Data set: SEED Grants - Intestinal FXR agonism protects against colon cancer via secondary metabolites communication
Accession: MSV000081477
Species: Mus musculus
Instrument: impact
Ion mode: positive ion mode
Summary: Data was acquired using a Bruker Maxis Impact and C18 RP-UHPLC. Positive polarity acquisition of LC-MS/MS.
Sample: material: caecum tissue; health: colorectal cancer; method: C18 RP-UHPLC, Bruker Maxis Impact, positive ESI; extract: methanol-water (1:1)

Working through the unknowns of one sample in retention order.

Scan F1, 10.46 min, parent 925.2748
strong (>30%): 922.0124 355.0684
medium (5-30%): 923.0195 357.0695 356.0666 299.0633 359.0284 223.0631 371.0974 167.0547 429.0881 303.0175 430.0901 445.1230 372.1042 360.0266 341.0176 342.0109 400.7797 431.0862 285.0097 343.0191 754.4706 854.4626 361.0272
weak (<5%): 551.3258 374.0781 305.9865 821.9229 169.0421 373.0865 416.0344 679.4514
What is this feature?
Reads as siloxane background ion. A better scan would help confirm this. Estimated probability 0.93.

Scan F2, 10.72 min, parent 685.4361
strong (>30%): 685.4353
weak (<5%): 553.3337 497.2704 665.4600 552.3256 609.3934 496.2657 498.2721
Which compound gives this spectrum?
Best ion formula, uncertain: C42H63NaO4P+. This ion alone may not settle the call.

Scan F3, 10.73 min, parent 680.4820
strong (>30%): 495.2646 [C30H40O4P+ (loss of C12H27N)] 551.3289 [C34H48O4P+ (loss of C8H19N)] 607.3918 [C38H56O4P+ (loss of C4H11N)] 663.4530 [C42H64O4P+ (loss of NH3)] 552.3319
medium (5-30%): 496.2703 608.3937 439.2032 [C26H32O4P+] 664.4561 553.3333 440.2076
weak (<5%): 383.1408 [C22H24O4P+] 665.4605 609.3947 497.2670 384.1402 513.2868 363.1688 495.1770
What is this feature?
[M+NH4]+ of C42H63O4P, probably Tris(2,4-di-tert-butylphenyl)phosphate, CC(C)(C)c1ccc(OP(=O)(Oc2ccc(C(C)(C)C)cc2C(C)(C)C)Oc2ccc(C(C)(C)C)cc2C(C)(C)C)c(C(C)(C)C)c1. Likely class: Organic phosphoric acids and derivatives. Estimated probability 0.80.
Candidates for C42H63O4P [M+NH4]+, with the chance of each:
- Tris(2,4-di-tert-butylphenyl)phosphate, CC(C)(C)c1ccc(OP(=O)(Oc2ccc(C(C)(C)C)cc2C(C)(C)C)Oc2ccc(C(C)(C)C)cc2C(C)(C)C)c(C(C)(C)C)c1, p=0.80
- none of these, p=0.20

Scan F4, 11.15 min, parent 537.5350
strong (>30%): 282.2782 [C18H36NO+]
medium (5-30%): 283.2815 281.2956 [C18H37N2+] 299.3051 [C18H39N2O+]
weak (<5%): 300.3092 310.3092 284.2865 534.5527
Best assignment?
[M+H]+ of C34H68N2O2; a weak lead is N-[2-(hexadecanoylamino)ethyl]hexadecanamide, CCCCCCCCCCCCCCCC(=O)NCCNC(=O)CCCCCCCCCCCCCCC or something close to it. Likely class: Fatty Acyls. Estimated probability 0.68.
Candidates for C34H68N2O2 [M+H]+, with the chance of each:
- N-[2-(hexadecanoylamino)ethyl]hexadecanamide, CCCCCCCCCCCCCCCC(=O)NCCNC(=O)CCCCCCCCCCCCCCC, p=0.68
- none of these, p=0.32

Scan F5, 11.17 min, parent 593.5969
strong (>30%): 310.3086 [C20H40NO+]
medium (5-30%): 327.3362 [C20H43N2O+] 311.3152 309.3281 [C20H41N2+] 328.3375
weak (<5%): 83.0613 [C4H7N2+] 285.3204 250.2526 263.2503 590.3705 262.2657 497.4369 545.3695 301.1489
Identity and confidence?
[M+H]+ of C38H76N2O2; probably CCCCCCCCCCCCCCCCCC(=O)NCCNC(=O)CCCCCCCCCCCCCCCCC or a near isomer. Likely class: Fatty Acyls. Estimated probability 0.74.
Candidates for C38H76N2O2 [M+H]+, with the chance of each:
- CCCCCCCCCCCCCCCCCC(=O)NCCNC(=O)CCCCCCCCCCCCCCCCC, p=0.74
- none of these, p=0.26

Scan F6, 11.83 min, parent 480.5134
strong (>30%): 480.5135 [precursor]
medium (5-30%): 256.2632 [C16H34NO+]
weak (<5%): 228.2316 [C14H30NO+] 102.0924 [C5H12NO+] 296.2961 [C19H38NO+ (loss of C13H28)] 355.1631 289.1670 171.8243 477.2858 337.1046 262.1743 340.3542 [C22H46NO+ (loss of C10H20)] 263.0781
Best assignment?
Likely formula C32H65NO ([M+H]+, ion C32H66NO+). Estimated probability 0.73.
Candidates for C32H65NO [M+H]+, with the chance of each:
- N-hexadecylhexadecanamide, CCCCCCCCCCCCCCCCNC(=O)CCCCCCCCCCCCCCC, p=0.30
- N-octadecyltetradecanamide, CCCCCCCCCCCCCCCCCCNC(=O)CCCCCCCCCCCCC, p=0.15
- N-decyldocosanamide, CCCCCCCCCCCCCCCCCCCCCC(=O)NCCCCCCCCCC, p=0.09
- none of these, p=0.46

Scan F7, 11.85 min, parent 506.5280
strong (>30%): 268.2988 [C18H38N+] 506.5283 [precursor]
medium (5-30%): 256.2658 269.3003 239.2387 170.1889 [C11H24N+]
weak (<5%): 102.0940 257.2670 111.1155 266.2801 503.3487 296.2964 95.1012 294.1217 422.4334 240.2434 198.2187 128.1409 97.1003 449.2156 270.3079 184.0757 100.1145 268.2634 352.3668 447.0233 222.1380 504.3571
What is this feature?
The ion is C34H68NO+. A better scan would help confirm this. Estimated probability 0.98.

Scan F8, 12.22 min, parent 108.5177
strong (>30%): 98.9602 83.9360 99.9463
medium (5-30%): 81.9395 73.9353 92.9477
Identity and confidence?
Reads as inorganic or metal-containing ion. Estimated probability 0.80.

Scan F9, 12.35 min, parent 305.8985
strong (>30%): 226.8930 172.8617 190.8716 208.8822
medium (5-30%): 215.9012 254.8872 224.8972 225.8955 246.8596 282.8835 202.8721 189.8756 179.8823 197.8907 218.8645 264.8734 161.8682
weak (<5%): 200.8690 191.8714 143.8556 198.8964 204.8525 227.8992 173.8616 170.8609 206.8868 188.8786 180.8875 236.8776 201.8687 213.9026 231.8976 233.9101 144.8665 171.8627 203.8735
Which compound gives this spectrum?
Reads as inorganic or metal-containing ion. Estimated probability 0.80.

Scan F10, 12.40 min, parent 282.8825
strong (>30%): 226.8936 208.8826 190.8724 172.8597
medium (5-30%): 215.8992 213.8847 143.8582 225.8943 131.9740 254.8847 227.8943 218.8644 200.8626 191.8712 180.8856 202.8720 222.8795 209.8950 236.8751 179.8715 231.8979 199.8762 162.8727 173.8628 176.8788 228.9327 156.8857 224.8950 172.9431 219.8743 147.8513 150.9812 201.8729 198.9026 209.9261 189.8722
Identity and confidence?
Reads as inorganic or metal-containing ion. Estimated probability 0.80.

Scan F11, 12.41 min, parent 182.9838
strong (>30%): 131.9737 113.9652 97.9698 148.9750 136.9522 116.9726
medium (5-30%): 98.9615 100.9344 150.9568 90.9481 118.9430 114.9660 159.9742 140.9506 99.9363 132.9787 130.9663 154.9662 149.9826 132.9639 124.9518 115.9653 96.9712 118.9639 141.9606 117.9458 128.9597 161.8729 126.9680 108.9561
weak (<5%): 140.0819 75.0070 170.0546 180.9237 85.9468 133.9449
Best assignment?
Reads as inorganic or metal-containing ion. Estimated probability 0.80.

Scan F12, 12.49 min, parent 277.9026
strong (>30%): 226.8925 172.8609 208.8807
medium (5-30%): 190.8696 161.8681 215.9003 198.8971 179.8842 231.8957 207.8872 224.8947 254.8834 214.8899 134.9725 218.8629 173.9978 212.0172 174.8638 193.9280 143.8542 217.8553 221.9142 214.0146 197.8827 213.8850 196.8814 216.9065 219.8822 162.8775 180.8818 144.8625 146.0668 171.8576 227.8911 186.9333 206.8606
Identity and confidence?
Reads as inorganic or metal-containing ion. Estimated probability 0.80.
